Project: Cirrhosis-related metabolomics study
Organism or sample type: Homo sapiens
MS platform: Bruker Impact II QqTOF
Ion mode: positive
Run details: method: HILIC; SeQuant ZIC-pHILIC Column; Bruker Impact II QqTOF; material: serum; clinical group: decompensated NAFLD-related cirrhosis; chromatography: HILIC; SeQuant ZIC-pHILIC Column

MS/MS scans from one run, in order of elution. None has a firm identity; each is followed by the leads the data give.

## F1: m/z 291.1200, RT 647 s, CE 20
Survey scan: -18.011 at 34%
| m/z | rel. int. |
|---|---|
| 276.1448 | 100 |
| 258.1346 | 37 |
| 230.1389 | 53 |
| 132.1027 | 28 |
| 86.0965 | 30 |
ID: Tentative composition C11H19N2O7+. This ion alone may not settle the call. Some main peaks are unassigned, so the spectrum may be mixed.

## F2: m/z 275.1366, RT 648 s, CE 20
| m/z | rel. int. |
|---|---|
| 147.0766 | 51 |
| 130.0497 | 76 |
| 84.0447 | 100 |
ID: Ion C10H19N4O5+, likely [M+H]+ of C10H18N4O5; structure open. (p = 0.97).
Peaks: 84.0447: C4H6NO+; 130.0497: C5H8NO3+; 147.0766: C5H11N2O3+

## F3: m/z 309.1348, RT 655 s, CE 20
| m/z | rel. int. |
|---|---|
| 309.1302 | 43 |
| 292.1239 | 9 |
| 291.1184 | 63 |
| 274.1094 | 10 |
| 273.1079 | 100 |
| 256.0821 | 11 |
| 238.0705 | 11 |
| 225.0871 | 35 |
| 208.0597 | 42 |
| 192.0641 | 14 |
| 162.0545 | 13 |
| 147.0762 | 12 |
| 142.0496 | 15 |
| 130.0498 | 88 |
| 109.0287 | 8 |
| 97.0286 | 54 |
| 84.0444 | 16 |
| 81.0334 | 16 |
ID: Low-mass fragments fit 84.0444 C4H6NO+.

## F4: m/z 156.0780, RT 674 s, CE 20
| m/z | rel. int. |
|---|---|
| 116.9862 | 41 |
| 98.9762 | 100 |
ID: Tentative composition C6H10N3O2+. A better scan would help confirm this. Some main peaks are unassigned, so the spectrum may be mixed.

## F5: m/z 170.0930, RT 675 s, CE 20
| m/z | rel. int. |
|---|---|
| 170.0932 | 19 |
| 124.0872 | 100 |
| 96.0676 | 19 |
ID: Ion C7H12N3O2+, likely [M+H]+ of C7H11N3O2; structure open. Likely class: Carboxylic acids and derivatives. (p = 0.98).
Peaks: 124.0872: C6H10N3+ (CH2O2 lost); 170.0932: C7H12N3O2+ (precursor)
Ranked candidates for C7H11N3O2 [M+H]+: 1-Methyl-L-histidine, Cn1cnc(CC(N)C(=O)O)c1: 0.24; 3-methylhistidine, Cn1cncc1CC(N)C(=O)O: 0.20; other: 0.56

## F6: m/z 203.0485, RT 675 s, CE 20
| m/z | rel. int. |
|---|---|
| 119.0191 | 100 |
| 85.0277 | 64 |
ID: Ion C7H11N2O3S+, likely [M+H]+ of C7H10N2O3S; structure open. Some main peaks are unassigned, so the spectrum may be mixed.

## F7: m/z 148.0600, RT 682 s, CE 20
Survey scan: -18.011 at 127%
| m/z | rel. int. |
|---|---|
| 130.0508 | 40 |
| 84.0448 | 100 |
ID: Likely glutamic acid, NC(CCC(=O)O)C(=O)O (C5H9NO4, [M+H]+). Likely class: Carboxylic acids and derivatives. A better scan would help confirm this. (p = 0.87).
Peaks: 84.0448: C4H6NO+ (CH2O2 + H2O lost); 130.0508: C5H8NO3+ (H2O lost)
Ranked candidates for C5H9NO4 [M+H]+: glutamic acid, NC(CCC(=O)O)C(=O)O: 0.87; other: 0.13

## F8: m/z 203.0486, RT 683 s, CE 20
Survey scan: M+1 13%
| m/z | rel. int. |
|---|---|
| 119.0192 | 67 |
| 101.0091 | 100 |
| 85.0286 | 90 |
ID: Tentative composition C7H11N2O3S+. A better scan would help confirm this. Some main peaks are unassigned, so the spectrum may be mixed.

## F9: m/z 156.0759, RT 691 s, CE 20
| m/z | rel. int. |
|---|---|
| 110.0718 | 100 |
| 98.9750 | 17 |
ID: [M+H]+ of C6H9N3O2: histidine, NC(Cc1c[nH]cn1)C(=O)O, or an isomer much like it. Likely class: Carboxylic acids and derivatives. (p = 0.94).
Peaks: 110.0718: C5H8N3+ (CH2O2 lost)
Ranked candidates for C6H9N3O2 [M+H]+: histidine, NC(Cc1c[nH]cn1)C(=O)O: 0.47; other: 0.53

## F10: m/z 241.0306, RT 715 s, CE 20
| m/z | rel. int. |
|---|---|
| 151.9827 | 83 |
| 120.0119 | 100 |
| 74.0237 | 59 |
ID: Cystine, NC(CSSCC(N)C(=O)O)C(=O)O; C6H12N2O4S2, [M+H]+. No standard was run. Likely class: Carboxylic acids and derivatives. (p = 0.93).
Peaks: 74.0237: C2H4NO2+; 120.0119: C3H6NO2S+; 151.9827: C3H6NO2S2+ (C3H7NO2 lost)
Ranked candidates for C6H12N2O4S2 [M+H]+: Cystine, NC(CSSCC(N)C(=O)O)C(=O)O: 0.93; other: 0.07

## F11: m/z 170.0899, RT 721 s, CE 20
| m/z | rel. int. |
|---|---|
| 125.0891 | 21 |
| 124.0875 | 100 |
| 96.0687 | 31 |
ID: Ion C7H12N3O2+, likely [M+H]+ of C7H11N3O2; structure open. (p = 0.81).
Peaks: 124.0875: C6H10N3+ (CH2O2 lost)

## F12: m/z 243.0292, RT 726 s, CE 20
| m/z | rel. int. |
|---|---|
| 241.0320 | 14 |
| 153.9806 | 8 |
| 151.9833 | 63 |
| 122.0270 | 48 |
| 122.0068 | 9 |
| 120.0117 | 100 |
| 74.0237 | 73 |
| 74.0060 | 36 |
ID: Tentative composition C6H13N2O4S2+. The selected precursor is its M+2 isotope peak. (p = 0.52)

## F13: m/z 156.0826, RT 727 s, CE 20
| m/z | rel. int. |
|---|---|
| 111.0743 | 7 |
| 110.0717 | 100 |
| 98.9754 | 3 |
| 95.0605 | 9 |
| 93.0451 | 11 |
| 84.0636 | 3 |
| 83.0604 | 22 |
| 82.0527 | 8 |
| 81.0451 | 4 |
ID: Not annotated.

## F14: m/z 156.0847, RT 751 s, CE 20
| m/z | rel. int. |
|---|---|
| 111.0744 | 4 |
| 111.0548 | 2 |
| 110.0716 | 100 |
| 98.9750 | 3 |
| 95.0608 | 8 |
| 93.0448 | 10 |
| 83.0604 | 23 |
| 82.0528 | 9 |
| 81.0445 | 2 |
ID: No confident match or formula.

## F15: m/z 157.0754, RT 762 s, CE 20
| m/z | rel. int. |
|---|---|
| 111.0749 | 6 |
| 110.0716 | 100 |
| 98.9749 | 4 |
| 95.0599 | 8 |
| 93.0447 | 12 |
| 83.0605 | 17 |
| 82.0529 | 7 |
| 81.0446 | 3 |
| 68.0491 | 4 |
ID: Low-mass fragments fit 93.0447 C5H5N2+, 83.0605 C4H7N2+.

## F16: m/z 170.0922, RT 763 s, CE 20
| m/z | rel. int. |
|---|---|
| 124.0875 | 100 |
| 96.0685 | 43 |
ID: Ion C7H12N3O2+, likely [M+H]+ of C7H11N3O2; structure open. Likely class: Carboxylic acids and derivatives. (p = 0.98).
Peaks: 124.0875: C6H10N3+ (CH2O2 lost)
Ranked candidates for C7H11N3O2 [M+H]+: 1-Methyl-L-histidine, Cn1cnc(CC(N)C(=O)O)c1: 0.28; 3-methylhistidine, Cn1cncc1CC(N)C(=O)O: 0.20; other: 0.52

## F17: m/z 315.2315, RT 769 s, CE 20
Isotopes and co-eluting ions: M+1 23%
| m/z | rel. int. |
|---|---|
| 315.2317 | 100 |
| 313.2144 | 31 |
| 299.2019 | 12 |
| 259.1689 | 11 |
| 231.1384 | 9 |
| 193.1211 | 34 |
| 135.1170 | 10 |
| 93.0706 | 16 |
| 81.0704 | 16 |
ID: Ion C21H31O2+, likely [M+H]+ of C21H30O2; structure open. (p = 0.93).
Peaks: 81.0704: C6H9+; 93.0706: C7H9+; 135.1170: C10H15+; 231.1384: C15H19O2+ (C6H12 lost); 259.1689: C17H23O2+ (C4H8 lost); 299.2019: C20H27O2+ (CH4 lost); 315.2317: C21H31O2+ (precursor)
Ranked candidates for C21H30O2 [M+H]+: delta9-Tetrahydrocannabinol, CCCCCc1cc(O)c2c(c1)OC(C)(C)C1CCC(C)=CC21: 0.30; Cannabidiol, C=C(C)C1CCC(C)=CC1c1c(O)cc(CCCCC)cc1O: 0.18; Abnormal cannabidiol, C=C(C)C1CCC(C)=CC1c1c(O)cc(O)cc1CCCCC: 0.05; CCCCCc1cc(O)c2c(c1)OC1(C)CC=C(C(C)C)C2C1: 0.05; other: 0.42

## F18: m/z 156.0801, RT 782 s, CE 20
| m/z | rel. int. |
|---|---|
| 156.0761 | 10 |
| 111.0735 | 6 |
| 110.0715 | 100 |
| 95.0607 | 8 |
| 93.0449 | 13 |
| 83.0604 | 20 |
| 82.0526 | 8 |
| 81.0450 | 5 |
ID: No annotation.

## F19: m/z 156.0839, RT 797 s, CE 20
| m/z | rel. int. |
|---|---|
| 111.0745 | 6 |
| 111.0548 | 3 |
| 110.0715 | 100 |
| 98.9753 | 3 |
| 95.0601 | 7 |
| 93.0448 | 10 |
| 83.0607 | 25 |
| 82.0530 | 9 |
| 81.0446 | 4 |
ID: Unassigned.

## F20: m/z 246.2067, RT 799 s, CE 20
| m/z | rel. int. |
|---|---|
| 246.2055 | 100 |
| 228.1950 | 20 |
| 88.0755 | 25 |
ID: The ion is C13H28NO3+. (p = 0.95).
Peaks: 88.0755: C4H10NO+; 228.1950: C13H26NO2+ (H2O lost); 246.2055: C13H28NO3+ (precursor)
Ranked candidates for C13H27NO3 [M+H]+: N,N-bis(2-hydroxyethyl)nonanamide, CCCCCCCCC(=O)N(CCO)CCO: 0.12; other: 0.88

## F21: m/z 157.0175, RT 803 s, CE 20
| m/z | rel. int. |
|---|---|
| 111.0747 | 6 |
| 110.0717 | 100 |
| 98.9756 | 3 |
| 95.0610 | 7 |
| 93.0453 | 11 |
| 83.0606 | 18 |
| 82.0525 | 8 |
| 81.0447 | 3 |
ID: No annotation. The spectrum may be mixed.

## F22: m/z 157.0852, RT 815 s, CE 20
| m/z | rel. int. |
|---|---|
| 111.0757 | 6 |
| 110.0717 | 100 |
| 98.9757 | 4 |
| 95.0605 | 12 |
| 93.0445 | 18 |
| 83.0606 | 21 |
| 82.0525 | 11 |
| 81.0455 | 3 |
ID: Neutral losses: C2H5NO2 to 82.0525. Low-mass fragments fit 95.0605 C5H7N2+, 83.0606 C4H7N2+. Tentative formulas, best first: C8H13O3+ 0.13.

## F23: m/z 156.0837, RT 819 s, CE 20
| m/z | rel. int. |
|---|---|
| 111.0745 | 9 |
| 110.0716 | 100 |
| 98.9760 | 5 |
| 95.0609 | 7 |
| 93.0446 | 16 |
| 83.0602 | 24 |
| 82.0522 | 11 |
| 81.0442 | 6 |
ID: Unassigned.

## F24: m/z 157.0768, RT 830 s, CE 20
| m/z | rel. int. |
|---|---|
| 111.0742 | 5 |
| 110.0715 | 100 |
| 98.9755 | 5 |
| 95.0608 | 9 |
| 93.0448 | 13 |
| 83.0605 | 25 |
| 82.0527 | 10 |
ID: No confident match or formula.

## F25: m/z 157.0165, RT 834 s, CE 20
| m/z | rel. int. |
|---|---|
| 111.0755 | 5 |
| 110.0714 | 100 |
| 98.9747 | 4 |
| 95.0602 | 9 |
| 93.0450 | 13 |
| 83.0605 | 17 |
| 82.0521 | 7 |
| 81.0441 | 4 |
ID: Not annotated. The spectrum may be mixed.
